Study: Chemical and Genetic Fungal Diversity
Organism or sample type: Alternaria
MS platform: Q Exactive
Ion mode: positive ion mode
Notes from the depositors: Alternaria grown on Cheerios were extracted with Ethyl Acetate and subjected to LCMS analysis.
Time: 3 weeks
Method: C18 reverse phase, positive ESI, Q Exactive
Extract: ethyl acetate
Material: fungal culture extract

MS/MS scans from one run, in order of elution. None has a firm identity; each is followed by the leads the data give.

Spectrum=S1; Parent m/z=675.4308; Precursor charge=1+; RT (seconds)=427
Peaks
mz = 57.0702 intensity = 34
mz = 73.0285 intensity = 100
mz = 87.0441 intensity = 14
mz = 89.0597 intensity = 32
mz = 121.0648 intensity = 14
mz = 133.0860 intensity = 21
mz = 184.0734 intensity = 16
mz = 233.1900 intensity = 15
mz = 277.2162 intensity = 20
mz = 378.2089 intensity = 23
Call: Best ion formula, uncertain: C35H63O12+. Another ion of the same compound would help confirm this.
Peak assignments: m/z 57.0702 C4H9+; m/z 73.0285 C3H5O2+; m/z 87.0441 C4H7O2+; m/z 89.0597 C4H9O2+; m/z 121.0648 C8H9O+; m/z 133.0860 C6H13O3+; m/z 184.0734 C9H12O4+•; m/z 233.1900 C16H25O+; m/z 277.2162 C18H29O2+

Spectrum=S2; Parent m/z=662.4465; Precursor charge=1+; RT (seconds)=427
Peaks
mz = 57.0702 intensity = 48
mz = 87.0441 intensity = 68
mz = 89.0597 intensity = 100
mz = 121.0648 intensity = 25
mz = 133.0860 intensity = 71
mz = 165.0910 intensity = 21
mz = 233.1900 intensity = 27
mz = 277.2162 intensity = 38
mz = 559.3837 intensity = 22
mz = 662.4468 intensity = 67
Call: Best ion formula, uncertain: C34H64NO11+. This scan alone may not settle the call.
Ranked candidates for C34H60O11 [M+NH4]+: CCCCCCCCc1ccc(OCCOCCOCCOCCOCCOCCOCCOCCOCCOC(C)=O)cc1: 0.31; CC(=O)OCCOCCOCCOCCOCCOCCOCCOCCOCCOc1ccc(C(C)(C)CC(C)(C)C)cc1 (in silico): 0.03; something else: 0.66
Peak assignments: m/z 57.0702 C4H9+; m/z 87.0441 C4H7O2+; m/z 89.0597 C4H9O2+; m/z 121.0648 C8H9O+; m/z 133.0860 C6H13O3+; m/z 165.0910 C10H13O2+; m/z 233.1900 C16H25O+; m/z 277.2162 C18H29O2+; m/z 559.3837 C30H55O9+; m/z 662.4468 C34H64NO11+ precursor

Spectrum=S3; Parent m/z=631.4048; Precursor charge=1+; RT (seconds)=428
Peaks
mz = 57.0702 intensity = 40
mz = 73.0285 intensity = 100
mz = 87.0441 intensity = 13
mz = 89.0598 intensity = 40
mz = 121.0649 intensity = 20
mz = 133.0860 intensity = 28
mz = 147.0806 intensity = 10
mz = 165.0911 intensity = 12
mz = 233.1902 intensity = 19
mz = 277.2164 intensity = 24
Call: Formula candidates: C33H59O11+ (95% of fragment height). The first would be C33H58O11 as [M+H]+. Assuming C33H59O11+: peaks explained: 277.2164 C18H29O2+, 233.1902 C16H25O+, 165.0911 C10H13O2+, 147.0806 C10H11O+, 133.0860 C6H13O3+, 121.0649 C8H9O+, 89.0598 C4H9O2+, 87.0441 C4H7O2+, 73.0285 C3H5O2+, 57.0702 C4H9+.

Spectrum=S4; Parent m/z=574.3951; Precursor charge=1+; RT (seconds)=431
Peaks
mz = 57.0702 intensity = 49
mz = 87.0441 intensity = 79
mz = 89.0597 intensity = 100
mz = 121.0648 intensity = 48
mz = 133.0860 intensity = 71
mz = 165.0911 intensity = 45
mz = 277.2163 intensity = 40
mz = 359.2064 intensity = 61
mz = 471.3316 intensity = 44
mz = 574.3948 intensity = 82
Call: Best ion formula, uncertain: C30H56NO9+.
Peak assignments: m/z 57.0702 C4H9+; m/z 87.0441 C4H7O2+; m/z 89.0597 C4H9O2+; m/z 121.0648 C8H9O+; m/z 133.0860 C6H13O3+; m/z 165.0911 C10H13O2+; m/z 277.2163 C18H29O2+; m/z 359.2064 C18H31O7+; m/z 471.3316 C26H47O7+; m/z 574.3948 C30H56NO9+ precursor

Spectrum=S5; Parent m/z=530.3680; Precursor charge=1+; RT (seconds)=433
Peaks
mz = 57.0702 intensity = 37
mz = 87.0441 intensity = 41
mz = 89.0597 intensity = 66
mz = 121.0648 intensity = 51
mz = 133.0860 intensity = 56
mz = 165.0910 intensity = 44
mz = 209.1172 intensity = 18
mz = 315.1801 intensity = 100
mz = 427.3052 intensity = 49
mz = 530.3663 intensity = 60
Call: Best ion formula, uncertain: C28H52NO8+. This spectrum alone may not be enough to confirm it.
Peak assignments: m/z 57.0702 C4H9+; m/z 87.0441 C4H7O2+; m/z 121.0648 C8H9O+; m/z 165.0910 C10H13O2+; m/z 209.1172 C12H17O3+; m/z 315.1801 C16H27O6+; m/z 427.3052 C24H43O6+; m/z 530.3663 C28H52NO8+ precursor

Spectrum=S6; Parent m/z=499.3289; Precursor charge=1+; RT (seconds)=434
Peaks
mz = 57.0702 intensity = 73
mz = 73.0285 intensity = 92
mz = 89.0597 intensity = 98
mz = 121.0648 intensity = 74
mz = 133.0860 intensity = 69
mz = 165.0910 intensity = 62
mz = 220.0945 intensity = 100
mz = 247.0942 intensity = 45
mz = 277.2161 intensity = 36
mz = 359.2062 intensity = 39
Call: Small ions: 133.0860 C6H13O3+, 121.0648 C8H9O+, 89.0597 C4H9O2+, 73.0285 C3H5O2+, 57.0702 C4H9+. Often a marker: 133.0860 (polyethylene glycol unit), 89.0597 (polyethylene glycol unit); isomers are possible.

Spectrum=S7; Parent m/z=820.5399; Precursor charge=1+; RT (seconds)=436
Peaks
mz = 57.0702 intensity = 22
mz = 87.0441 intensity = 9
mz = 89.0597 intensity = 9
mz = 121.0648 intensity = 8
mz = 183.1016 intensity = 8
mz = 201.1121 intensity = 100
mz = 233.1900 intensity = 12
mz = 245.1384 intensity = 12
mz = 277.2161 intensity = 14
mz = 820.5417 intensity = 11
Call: Small ions: 121.0648 C8H9O+, 89.0597 C4H9O2+, 87.0441 C4H7O2+, 57.0702 C4H9+.

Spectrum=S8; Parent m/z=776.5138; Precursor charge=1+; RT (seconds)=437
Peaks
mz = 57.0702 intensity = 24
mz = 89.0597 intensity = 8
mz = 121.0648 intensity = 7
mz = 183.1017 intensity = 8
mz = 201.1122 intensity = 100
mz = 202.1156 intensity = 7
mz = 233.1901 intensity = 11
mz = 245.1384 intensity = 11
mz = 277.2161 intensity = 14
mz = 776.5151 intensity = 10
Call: Small ions: 121.0648 C8H9O+, 89.0597 C4H9O2+, 57.0702 C4H9+.

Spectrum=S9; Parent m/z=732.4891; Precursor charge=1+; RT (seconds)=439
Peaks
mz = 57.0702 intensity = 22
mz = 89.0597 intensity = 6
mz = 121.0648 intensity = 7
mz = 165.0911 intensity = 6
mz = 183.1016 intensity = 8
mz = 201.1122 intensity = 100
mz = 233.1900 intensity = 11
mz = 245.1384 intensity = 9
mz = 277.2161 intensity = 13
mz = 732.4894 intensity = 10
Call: Formula candidates: C38H70NO12+ (96% of fragment height). Assuming C38H70NO12+: main product ions: 277.2161 C18H29O2+, 245.1384 C12H21O5+, 233.1900 C16H25O+, 201.1122 C10H17O4+, 183.1016 C10H15O3+, 165.0911 C10H13O2+, 121.0648 C8H9O+, 89.0597 C4H9O2+, 57.0702 C4H9+.

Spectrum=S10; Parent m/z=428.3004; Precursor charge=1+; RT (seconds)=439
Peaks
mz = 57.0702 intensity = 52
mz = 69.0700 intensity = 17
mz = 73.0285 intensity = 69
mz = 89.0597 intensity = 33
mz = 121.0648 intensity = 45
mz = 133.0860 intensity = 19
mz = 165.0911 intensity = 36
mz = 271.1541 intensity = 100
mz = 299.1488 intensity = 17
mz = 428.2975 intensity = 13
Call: Ion C23H42NO6+, likely [M+NH4]+ of C23H38O6; structure open.
Ranked candidates for C23H38O6 [M+NH4]+: CC(C)(C)CC(C)(C)c1ccc(OCCOCCOCCOCCOC=O)cc1 (in silico): 0.19; something else: 0.81
Peak assignments: m/z 57.0702 C4H9+; m/z 69.0700 C5H9+; m/z 73.0285 C3H5O2+; m/z 121.0648 C8H9O+; m/z 165.0911 C10H13O2+; m/z 271.1541 C14H23O5+; m/z 299.1488 C15H23O6+; m/z 428.2975 C23H42NO6+ precursor

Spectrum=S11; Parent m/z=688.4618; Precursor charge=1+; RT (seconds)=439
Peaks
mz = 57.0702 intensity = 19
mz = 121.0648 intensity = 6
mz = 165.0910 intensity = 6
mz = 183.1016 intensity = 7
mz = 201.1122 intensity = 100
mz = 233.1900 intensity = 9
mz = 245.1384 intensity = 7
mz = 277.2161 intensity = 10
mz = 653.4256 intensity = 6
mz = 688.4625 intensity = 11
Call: Formula candidates: C36H66NO11+ (92% of fragment height). Small ions: 121.0648 C8H9O+, 57.0702 C4H9+.

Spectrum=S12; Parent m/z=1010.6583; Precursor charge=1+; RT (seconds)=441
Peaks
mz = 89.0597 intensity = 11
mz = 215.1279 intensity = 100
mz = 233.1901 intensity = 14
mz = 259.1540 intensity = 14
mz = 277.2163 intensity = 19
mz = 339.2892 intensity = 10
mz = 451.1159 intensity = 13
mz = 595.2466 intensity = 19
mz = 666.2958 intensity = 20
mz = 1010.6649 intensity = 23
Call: Small ions: 89.0597 C4H9O2+.

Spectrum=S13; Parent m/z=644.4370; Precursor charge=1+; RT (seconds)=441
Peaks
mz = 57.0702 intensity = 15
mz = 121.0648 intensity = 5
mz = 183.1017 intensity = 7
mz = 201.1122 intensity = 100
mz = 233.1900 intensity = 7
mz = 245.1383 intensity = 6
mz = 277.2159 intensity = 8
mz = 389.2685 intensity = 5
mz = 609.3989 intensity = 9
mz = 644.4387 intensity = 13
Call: Small ions: 121.0648 C8H9O+, 57.0702 C4H9+.

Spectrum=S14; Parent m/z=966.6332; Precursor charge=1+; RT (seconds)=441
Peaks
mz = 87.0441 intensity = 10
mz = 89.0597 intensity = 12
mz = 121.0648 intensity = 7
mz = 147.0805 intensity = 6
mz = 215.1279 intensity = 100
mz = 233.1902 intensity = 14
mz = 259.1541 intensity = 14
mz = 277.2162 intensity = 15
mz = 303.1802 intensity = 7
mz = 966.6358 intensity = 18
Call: Small ions: 121.0648 C8H9O+, 89.0597 C4H9O2+, 87.0441 C4H7O2+.

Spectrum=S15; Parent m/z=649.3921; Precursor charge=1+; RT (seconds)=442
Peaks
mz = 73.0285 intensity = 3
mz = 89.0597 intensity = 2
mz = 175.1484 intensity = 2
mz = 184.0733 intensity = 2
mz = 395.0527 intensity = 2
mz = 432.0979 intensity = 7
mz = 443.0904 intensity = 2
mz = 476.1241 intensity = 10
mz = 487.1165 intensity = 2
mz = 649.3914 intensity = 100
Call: Small ions: 89.0597 C4H9O2+, 73.0285 C3H5O2+. Often a marker: 89.0597 (polyethylene glycol unit); isomers are possible.

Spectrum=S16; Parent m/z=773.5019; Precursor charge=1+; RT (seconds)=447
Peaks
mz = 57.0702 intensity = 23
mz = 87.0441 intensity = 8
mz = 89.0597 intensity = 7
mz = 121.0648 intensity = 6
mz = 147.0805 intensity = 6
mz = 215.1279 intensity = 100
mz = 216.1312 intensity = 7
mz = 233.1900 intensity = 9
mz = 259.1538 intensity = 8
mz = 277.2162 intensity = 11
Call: Small ions: 121.0648 C8H9O+, 89.0597 C4H9O2+, 87.0441 C4H7O2+, 57.0702 C4H9+.

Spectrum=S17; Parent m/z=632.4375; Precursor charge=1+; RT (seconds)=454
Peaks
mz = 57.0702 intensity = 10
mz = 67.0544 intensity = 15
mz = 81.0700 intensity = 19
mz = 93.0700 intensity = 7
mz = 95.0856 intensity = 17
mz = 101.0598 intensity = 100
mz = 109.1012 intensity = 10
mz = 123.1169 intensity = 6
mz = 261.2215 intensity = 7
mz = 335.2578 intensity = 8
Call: Formula candidates: C33H62NO10+ (100% of fragment height). The first would be C33H58O10 as [M+NH4]+. Assuming C33H62NO10+: main product ions: 335.2578 C21H35O3+, 261.2215 C18H29O+, 123.1169 C9H15+, 109.1012 C8H13+, 101.0598 C5H9O2+, 95.0856 C7H11+, 93.0700 C7H9+, 81.0700 C6H9+, 67.0544 C5H7+, 57.0702 C4H9+.

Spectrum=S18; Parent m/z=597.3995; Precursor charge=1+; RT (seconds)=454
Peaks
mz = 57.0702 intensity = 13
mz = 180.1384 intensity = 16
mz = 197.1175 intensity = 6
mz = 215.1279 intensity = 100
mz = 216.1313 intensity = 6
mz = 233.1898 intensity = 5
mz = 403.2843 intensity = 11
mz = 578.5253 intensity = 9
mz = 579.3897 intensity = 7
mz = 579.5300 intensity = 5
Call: Best ion formula, uncertain: C33H57O9+.
Peak assignments: m/z 57.0702 C4H9+; m/z 197.1175 C11H17O3+; m/z 215.1279 C11H19O4+; m/z 233.1898 C16H25O+; m/z 403.2843 C25H39O4+; m/z 579.3897 C33H55O8+ (loss of H2O)

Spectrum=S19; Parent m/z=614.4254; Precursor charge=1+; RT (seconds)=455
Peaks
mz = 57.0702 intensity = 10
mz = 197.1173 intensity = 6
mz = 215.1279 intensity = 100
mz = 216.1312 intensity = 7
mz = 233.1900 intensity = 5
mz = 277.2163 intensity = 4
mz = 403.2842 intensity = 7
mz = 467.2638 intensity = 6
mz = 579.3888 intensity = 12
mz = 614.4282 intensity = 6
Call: Losses from the precursor: H2O + NH3 to 579.3888. Small ions: 57.0702 C4H9+.

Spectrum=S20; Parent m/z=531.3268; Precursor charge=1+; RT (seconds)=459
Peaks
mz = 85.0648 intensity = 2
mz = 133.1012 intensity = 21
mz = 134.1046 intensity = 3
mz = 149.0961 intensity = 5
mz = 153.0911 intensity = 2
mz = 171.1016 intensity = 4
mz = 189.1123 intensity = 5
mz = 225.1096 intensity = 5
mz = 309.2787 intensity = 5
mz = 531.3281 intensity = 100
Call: Formula candidates: C26H47N2O9+ (86% of fragment height). Small ions: 171.1016 C9H15O3+, 153.0911 C9H13O2+, 149.0961 C10H13O+, 133.1012 C10H13+, 85.0648 C5H9O+.

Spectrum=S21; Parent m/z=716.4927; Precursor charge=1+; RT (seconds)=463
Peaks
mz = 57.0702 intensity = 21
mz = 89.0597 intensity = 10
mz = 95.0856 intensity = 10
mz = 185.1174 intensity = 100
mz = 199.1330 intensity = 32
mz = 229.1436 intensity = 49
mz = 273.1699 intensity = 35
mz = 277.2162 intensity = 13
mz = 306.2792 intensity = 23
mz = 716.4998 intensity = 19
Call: Formula candidates: C38H70NO11+ (97% of fragment height). Small ions: 95.0856 C7H11+, 89.0597 C4H9O2+, 57.0702 C4H9+.

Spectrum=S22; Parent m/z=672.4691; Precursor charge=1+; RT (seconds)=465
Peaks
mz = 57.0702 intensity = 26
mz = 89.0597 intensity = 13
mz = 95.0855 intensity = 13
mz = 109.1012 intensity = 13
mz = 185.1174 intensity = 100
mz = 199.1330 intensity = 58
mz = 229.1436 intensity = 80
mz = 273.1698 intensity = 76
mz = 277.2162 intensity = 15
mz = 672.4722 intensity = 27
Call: Formula candidates: C36H66NO10+ (100% of fragment height). The first would be C36H62O10 as [M+NH4]+. Assuming C36H66NO10+: fragment formulas: 277.2162 C18H29O2+, 273.1698 C14H25O5+, 229.1436 C12H21O4+, 199.1330 C11H19O3+, 185.1174 C10H17O3+, 109.1012 C8H13+, 95.0855 C7H11+, 57.0702 C4H9+.

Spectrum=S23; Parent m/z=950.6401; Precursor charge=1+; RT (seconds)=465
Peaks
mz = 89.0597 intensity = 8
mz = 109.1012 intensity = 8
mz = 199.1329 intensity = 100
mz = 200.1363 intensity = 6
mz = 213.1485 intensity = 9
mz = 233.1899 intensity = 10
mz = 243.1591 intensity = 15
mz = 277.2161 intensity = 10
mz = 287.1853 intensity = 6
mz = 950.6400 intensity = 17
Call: Small ions: 109.1012 C8H13+, 89.0597 C4H9O2+.

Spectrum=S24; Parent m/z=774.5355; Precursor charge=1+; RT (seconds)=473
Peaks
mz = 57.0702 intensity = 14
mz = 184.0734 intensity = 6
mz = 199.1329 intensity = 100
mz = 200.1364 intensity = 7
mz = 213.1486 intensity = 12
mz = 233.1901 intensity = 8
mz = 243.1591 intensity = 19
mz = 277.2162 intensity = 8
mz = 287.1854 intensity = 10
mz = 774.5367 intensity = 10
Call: Small ions: 57.0702 C4H9+.

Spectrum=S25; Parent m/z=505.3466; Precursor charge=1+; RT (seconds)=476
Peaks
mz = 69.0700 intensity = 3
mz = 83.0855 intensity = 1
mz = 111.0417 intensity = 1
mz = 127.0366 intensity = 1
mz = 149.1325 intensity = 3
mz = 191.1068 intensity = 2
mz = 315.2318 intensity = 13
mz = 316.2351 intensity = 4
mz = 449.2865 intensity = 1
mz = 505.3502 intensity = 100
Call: Small ions: 149.1325 C11H17+, 83.0855 C6H11+, 69.0700 C5H9+.

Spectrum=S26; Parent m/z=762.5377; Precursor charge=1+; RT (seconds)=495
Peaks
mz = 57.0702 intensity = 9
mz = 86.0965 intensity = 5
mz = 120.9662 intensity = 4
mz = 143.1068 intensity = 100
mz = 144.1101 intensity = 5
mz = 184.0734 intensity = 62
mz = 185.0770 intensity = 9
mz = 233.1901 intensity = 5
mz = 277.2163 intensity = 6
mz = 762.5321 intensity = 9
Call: Small ions: 143.1068 C8H15O2+, 86.0965 C5H12N+, 57.0702 C4H9+.

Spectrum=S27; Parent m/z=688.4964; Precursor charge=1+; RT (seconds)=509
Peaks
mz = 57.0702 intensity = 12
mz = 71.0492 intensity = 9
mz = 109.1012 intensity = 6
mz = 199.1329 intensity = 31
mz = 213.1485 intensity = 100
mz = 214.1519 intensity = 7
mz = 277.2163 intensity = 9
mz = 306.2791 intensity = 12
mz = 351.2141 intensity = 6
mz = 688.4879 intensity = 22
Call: Small ions: 109.1012 C8H13+, 71.0492 C4H7O+, 57.0702 C4H9+.

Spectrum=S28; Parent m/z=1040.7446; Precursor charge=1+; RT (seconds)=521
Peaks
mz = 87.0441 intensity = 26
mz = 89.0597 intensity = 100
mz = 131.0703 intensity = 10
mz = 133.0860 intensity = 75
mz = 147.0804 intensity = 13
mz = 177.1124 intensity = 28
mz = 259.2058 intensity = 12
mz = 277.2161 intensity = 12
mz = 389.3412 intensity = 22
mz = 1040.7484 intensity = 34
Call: Small ions: 133.0860 C6H13O3+, 131.0703 C6H11O3+, 89.0597 C4H9O2+, 87.0441 C4H7O2+. Often a marker: 133.0860 (polyethylene glycol unit), 89.0597 (polyethylene glycol unit); isomers are possible.

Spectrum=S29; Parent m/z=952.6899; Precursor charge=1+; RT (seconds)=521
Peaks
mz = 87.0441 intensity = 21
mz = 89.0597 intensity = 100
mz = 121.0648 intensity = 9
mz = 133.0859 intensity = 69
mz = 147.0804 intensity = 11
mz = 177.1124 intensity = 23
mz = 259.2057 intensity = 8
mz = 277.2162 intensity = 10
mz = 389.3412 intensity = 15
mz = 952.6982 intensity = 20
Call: Small ions: 133.0859 C6H13O3+, 121.0648 C8H9O+, 89.0597 C4H9O2+, 87.0441 C4H7O2+. Often a marker: 133.0859 (polyethylene glycol unit), 89.0597 (polyethylene glycol unit); isomers are possible.

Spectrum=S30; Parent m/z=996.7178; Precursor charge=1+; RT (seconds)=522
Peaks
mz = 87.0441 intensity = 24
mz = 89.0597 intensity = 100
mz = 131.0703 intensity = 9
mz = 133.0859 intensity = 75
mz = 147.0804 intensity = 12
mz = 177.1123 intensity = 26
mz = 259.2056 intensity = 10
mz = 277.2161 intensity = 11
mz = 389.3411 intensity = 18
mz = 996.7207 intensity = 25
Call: Small ions: 133.0859 C6H13O3+, 131.0703 C6H11O3+, 89.0597 C4H9O2+, 87.0441 C4H7O2+. Often a marker: 133.0859 (polyethylene glycol unit), 89.0597 (polyethylene glycol unit); isomers are possible.

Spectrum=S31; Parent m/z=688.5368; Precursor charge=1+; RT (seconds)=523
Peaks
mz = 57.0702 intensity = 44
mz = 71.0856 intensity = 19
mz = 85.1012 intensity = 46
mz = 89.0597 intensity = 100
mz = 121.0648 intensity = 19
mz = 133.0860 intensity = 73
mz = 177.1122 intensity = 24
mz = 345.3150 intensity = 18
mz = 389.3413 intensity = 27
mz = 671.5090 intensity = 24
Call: Ion C38H74NO9+, likely [M+NH4]+ of C38H70O9; structure open. Class: Phenol ethers.
Ranked candidates for C38H70O9 [M+NH4]+: CCCCCCCCOCCOCCOCCOCCOCCOCCOCCOCCOc1ccc(CCCCCCCC)cc1: 0.30; CCCCCCCCCCCCCCCCOCCOCCOCCOCCOCCOCCOCCOCCOc1ccccc1: 0.04; something else: 0.66
Peak assignments: m/z 57.0702 C4H9+; m/z 71.0856 C5H11+; m/z 85.1012 C6H13+; m/z 121.0648 C8H9O+; m/z 345.3150 C24H41O+; m/z 671.5090 C38H71O9+ (loss of NH3)

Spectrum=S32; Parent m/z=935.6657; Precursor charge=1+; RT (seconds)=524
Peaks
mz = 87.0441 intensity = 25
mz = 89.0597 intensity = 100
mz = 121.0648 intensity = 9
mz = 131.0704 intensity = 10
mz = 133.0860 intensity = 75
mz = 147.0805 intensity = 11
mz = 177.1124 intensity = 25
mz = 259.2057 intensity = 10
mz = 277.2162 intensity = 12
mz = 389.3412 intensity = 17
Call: Small ions: 133.0860 C6H13O3+, 131.0704 C6H11O3+, 121.0648 C8H9O+, 89.0597 C4H9O2+, 87.0441 C4H7O2+. Often a marker: 133.0860 (polyethylene glycol unit), 89.0597 (polyethylene glycol unit); isomers are possible.

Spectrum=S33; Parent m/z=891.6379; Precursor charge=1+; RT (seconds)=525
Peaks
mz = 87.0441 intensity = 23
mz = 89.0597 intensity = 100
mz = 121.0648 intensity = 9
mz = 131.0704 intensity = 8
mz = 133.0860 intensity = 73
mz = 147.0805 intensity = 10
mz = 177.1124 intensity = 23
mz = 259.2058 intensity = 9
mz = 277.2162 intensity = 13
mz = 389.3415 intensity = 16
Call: Small ions: 133.0860 C6H13O3+, 131.0704 C6H11O3+, 121.0648 C8H9O+, 89.0597 C4H9O2+, 87.0441 C4H7O2+. Often a marker: 133.0860 (polyethylene glycol unit), 89.0597 (polyethylene glycol unit); isomers are possible.

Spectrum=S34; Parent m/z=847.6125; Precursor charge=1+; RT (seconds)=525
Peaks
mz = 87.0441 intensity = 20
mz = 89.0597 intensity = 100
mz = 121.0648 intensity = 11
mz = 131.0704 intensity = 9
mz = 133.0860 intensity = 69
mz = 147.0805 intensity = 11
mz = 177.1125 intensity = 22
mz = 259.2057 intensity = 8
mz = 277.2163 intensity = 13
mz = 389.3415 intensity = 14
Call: Small ions: 133.0860 C6H13O3+, 131.0704 C6H11O3+, 121.0648 C8H9O+, 89.0597 C4H9O2+, 87.0441 C4H7O2+. Often a marker: 133.0860 (polyethylene glycol unit), 89.0597 (polyethylene glycol unit); isomers are possible.
